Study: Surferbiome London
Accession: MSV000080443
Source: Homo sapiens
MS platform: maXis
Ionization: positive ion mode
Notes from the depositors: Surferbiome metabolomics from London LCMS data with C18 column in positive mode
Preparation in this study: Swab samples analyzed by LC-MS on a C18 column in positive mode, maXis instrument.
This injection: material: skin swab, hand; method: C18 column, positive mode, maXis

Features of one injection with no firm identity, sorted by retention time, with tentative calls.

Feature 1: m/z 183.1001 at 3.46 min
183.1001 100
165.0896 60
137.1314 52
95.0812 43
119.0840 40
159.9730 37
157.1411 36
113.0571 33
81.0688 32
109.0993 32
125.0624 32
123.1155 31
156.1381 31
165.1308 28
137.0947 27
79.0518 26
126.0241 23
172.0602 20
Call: Neutral losses: H2O to 165.0896, CH2O2 to 137.0947, CH2O2 + H2O to 119.0840, C2H2O3 to 109.0993. Fragments with one fitting formula: 123.1155 C9H15+, 81.0688 C6H9+.

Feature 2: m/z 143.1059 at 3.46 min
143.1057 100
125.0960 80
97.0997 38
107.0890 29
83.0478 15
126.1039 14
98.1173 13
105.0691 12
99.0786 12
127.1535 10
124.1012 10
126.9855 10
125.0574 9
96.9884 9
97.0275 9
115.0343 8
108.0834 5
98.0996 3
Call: The ion is C8H15O2+. This scan alone may not settle the call.

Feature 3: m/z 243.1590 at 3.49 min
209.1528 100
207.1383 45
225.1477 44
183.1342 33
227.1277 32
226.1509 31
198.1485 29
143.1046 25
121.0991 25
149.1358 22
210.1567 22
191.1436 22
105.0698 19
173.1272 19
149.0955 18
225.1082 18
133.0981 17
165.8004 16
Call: Ion formula probably C13H23O4+. Much of the strong signal is not assigned to this ion.

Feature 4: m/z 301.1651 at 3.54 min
283.1545 100 C15H23O5+
227.1268 57 C12H19O4+
265.1433 45 C15H21O4+
163.1120 35 C11H15O+
209.1162 23 C12H17O3+
99.0441 22 C5H7O2+
284.1588 21
135.1186 16
164.1156 16
283.1866 16
266.1497 14 C15H22O4+•
155.1026 13
147.0797 11 C10H11O+
125.0943 11
228.1327 11
223.1326 10 C13H19O3+
181.1201 10
109.1015 10 C8H13+
Call: Ion formula probably C15H25O6+. (p = 0.78)

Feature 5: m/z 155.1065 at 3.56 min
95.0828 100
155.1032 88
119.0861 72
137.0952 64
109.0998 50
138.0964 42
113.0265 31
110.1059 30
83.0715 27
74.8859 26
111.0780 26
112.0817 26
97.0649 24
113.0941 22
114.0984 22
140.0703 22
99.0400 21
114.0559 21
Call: Neutral losses: H2O to 137.0952, C2H2O to 113.0941, CH2O2 to 109.0998. Fragments with one fitting formula: 97.0649 C6H9O+.

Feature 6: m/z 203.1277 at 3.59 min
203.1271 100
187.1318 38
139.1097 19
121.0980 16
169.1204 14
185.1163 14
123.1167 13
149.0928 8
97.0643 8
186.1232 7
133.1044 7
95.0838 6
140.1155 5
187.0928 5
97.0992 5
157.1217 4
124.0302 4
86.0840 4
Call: The ion is C10H19O4+.

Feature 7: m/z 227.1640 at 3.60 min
127.0742 100 C7H11O2+
149.0588 56
211.0947 36
209.1536 33 C13H21O2+
105.0305 18
227.1615 17 C13H23O3+ (precursor)
99.0430 16 C5H7O2+
191.1424 13 C13H19O+
99.0799 11 C6H11O+
212.1021 11
153.0904 11 C9H13O2+
109.0610 10
127.1082 10
151.1105 9 C10H15O+
169.1227 8 C10H17O2+
133.1001 8 C10H13+
93.0677 7
173.1371 7
Call: C13H23O3+; most likely C13H22O3 as [M+H]+. No structure assigned. (p = 0.84)

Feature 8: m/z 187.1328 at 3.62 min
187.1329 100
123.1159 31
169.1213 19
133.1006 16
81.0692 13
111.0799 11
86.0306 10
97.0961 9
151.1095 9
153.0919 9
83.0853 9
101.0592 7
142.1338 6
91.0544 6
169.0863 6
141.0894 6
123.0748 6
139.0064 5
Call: The ion is C10H19O3+.

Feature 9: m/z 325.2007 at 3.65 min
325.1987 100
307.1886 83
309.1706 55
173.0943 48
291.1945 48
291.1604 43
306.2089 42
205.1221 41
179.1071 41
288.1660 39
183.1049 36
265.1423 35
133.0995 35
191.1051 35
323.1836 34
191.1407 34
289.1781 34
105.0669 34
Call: Ion formula probably C18H29O5+.

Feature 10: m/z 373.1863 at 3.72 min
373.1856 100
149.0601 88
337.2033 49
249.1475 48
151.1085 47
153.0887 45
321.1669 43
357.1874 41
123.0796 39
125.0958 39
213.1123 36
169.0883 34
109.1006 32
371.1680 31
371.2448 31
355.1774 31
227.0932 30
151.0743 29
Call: Fragments with one fitting formula: 125.0958 C8H13O+, 109.1006 C8H13+.

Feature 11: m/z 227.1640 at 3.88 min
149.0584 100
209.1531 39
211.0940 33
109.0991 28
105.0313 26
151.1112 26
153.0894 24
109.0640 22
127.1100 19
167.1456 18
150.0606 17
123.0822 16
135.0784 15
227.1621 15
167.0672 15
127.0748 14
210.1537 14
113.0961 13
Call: Ion formula probably C13H23O3+. Much of the strong signal is not assigned to this ion.

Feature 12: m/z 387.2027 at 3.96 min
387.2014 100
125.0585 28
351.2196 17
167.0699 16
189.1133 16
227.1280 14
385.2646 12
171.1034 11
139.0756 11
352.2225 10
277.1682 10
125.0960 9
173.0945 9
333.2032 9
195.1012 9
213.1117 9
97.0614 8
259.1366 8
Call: Ion formula probably C19H31O8+. Another ion of the same compound would help confirm this.

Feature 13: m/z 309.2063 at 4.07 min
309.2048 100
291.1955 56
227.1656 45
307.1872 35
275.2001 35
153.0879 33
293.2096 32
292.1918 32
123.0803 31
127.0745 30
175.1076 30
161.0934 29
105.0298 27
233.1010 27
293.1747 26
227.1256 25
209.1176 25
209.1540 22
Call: Ion formula probably C18H29O4+.

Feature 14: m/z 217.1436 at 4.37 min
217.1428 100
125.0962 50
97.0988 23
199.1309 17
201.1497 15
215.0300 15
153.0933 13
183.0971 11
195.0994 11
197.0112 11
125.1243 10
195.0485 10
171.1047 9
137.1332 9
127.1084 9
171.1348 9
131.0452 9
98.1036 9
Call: The ion is C11H21O4+.

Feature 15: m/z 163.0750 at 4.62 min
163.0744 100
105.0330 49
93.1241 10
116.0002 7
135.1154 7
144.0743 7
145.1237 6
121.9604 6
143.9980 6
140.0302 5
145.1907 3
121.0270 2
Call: The ion is C10H11O2+. This scan alone may not settle the call.

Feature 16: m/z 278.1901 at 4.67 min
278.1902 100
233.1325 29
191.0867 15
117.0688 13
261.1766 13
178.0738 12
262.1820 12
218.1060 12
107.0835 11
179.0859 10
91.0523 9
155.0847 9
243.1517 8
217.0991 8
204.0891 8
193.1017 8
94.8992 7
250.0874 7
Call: The ion is C20H24N+.

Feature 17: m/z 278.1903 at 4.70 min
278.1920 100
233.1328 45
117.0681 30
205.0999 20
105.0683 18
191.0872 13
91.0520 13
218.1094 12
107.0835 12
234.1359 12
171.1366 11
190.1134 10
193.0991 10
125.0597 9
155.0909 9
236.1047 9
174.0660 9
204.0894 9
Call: Unassigned.

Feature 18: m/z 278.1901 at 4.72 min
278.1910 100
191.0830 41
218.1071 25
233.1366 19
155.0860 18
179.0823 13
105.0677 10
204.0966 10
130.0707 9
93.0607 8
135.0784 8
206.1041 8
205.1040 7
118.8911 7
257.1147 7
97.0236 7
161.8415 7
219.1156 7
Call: The ion is C20H24N+.

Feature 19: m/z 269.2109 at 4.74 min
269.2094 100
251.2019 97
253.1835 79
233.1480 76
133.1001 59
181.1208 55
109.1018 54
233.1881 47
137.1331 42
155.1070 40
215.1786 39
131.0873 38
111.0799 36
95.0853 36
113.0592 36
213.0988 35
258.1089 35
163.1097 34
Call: Ion formula probably C16H29O3+. Much of the strong signal is not assigned to this ion.

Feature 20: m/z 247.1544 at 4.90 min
89.0227 100 C3H5O3+
145.0857 70 C7H13O3+
173.0804 55 C8H13O4+
135.0267 26
117.0176 20 C4H5O4+
191.0911 17 C8H15O5+
107.0320 15
99.0068 13 C4H3O3+
174.0802 8
176.1413 6
193.0961 6
119.0962 6
113.8774 6
211.1360 5
135.0830 5
135.9693 5
162.9535 5
115.0743 5 C6H11O2+
Call: [M+H]+ of C12H22O5, probably dibutyl (s)-malate, CCCCOC(=O)CC(O)C(=O)OCCCC. (p = 0.72).
Ranked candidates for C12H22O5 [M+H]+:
  dibutyl (s)-malate, CCCCOC(=O)CC(O)C(=O)OCCCC: 72%
  other: 28%

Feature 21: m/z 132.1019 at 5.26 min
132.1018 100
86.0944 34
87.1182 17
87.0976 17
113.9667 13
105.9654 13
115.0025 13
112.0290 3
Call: The ion is C6H14NO2+. This scan alone may not settle the call.

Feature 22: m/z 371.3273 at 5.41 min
268.2636 100 C17H34NO+
371.3267 16 C21H43N2O3+ (precursor)
269.2668 13
270.2704 1
369.2606 1
Call: Ion formula probably C21H43N2O3+. (p = 0.77)

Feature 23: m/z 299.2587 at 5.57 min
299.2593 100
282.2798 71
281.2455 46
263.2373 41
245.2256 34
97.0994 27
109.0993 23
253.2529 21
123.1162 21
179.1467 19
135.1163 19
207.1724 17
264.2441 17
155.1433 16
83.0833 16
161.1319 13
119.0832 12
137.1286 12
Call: Neutral losses: H2O to 281.2455, 2 H2O to 263.2373, CH2O2 to 253.2529, 3 H2O to 245.2256. Fragments with one fitting formula: 155.1433 C10H19O+, 123.1162 C9H15+.

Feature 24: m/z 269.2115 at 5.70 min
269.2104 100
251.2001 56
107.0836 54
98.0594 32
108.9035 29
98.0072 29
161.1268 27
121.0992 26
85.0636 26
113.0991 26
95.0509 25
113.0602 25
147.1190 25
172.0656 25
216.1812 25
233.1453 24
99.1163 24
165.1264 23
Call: The ion is C16H29O3+. Much of the strong signal is not assigned to this ion.

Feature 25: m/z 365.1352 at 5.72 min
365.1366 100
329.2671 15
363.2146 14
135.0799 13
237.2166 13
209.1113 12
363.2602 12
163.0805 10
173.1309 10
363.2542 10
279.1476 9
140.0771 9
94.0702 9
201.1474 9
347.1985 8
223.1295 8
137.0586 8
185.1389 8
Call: The ion is C20H22NaO5+. Another ion of the same compound would help confirm this.
